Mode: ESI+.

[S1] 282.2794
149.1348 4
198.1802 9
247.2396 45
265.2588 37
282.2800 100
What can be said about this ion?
Tentative composition C18H36NO+. A better scan would help confirm this. It comes off at 162 s.

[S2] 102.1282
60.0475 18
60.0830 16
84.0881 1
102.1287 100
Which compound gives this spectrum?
Tentative composition C6H16N+. A better scan would help confirm this. It comes off at 169 s.

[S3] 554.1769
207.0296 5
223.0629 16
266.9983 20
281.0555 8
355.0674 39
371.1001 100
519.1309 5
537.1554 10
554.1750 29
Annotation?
Reads as siloxane background ion. Confidence 0.95. It comes off at 179 s.

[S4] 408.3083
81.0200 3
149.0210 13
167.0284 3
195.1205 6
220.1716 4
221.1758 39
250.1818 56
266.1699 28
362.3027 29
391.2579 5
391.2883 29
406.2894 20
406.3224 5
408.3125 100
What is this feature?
Ion formula C24H42NO4+; adduct and structure open. A better scan would help confirm this. It comes off at 180 s.

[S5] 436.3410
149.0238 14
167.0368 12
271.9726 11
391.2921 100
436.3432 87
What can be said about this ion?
Tentative composition C26H46NO4+. It comes off at 203 s.

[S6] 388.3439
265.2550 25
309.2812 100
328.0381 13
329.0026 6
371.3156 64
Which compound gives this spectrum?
Formula candidates: C22H46NO4+ (59% of fragment height). If C22H46NO4+: fragment formulas: 371.3156 C22H43O4+, 309.2812 C20H37O2+. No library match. It comes off at 208 s.

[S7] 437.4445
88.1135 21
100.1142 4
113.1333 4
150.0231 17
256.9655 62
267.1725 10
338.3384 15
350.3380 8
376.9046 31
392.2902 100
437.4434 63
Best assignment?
Tentative composition C28H57N2O+. A better scan would help confirm this. It comes off at 260 s.

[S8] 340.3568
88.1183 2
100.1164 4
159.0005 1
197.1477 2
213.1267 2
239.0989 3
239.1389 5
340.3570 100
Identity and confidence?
Tentative composition C22H46NO+. A better scan would help confirm this. It comes off at 319 s.

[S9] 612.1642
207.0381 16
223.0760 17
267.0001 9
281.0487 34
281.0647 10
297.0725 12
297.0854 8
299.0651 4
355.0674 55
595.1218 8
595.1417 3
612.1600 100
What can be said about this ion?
Formula candidates: C29H30N3O10S+ (100% of fragment height). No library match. It comes off at 319 s.

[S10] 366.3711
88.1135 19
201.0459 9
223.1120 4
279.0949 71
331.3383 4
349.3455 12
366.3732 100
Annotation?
Tentative composition C24H48NO+. It comes off at 323 s.

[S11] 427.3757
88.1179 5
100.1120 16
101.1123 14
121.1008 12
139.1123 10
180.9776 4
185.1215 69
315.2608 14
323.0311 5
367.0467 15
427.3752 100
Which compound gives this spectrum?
Tentative composition C26H51O4+. A better scan would help confirm this. It comes off at 332 s.

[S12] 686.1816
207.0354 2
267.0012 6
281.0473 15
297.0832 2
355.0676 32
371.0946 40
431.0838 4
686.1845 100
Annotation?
Formula candidates: C29H37NO16P+ (100% of fragment height); C34H33NNaO13+ (100% of fragment height). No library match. It comes off at 369 s.

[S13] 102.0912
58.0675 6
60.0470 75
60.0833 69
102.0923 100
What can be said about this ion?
Tentative composition C5H12NO+. It comes off at 389 s.

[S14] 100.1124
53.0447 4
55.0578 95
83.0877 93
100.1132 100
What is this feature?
Ion formula C6H14N+; adduct and structure open. It comes off at 393 s.

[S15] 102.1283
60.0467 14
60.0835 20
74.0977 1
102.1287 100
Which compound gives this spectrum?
Tentative composition C6H16N+. It comes off at 399 s.

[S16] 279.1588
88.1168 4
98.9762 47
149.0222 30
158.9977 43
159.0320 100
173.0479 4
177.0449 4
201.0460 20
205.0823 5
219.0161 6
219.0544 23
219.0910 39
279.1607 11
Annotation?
Probably not a sample metabolite as such: calcium adduct ion, CaC10H27N2O4+. Confidence 0.73. It comes off at 403 s.

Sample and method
Source: Rattus norvegicus
Run type: standard
Method: positive mode
Material: lipid standards
Data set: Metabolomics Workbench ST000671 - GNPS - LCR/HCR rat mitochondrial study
